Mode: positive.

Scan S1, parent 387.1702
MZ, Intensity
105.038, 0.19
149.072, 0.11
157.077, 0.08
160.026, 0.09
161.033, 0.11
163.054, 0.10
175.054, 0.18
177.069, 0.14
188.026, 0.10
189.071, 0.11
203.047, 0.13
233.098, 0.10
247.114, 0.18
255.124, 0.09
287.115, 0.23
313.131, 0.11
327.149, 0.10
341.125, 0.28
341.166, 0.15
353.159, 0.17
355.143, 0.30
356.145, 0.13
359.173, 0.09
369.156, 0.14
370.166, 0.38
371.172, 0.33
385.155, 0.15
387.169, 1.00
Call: Best ion formula, uncertain: C24H23N2O3+. This scan alone may not settle the call. RT 92 s.

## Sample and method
Source: Sarcophyton glaucum
MS platform: maXis
Study design: Soft coral Sarcophyton colonies were collected at many reef sites and extracted for untargeted LC-MS/MS metabolomics. The design allows comparison of chemistry between two species and between genetic clades of S. glaucum.
This injection: extract: dichloromethane-methanol (1:1); latitude and longitude as deposited: 7.54 N, 134.47 E; method: C18 reverse phase, ESI positive, maXis; material: soft coral tissue, dried; genotype: clade D
Project: Sarcophyton coral samples from Palau
Tags: coral
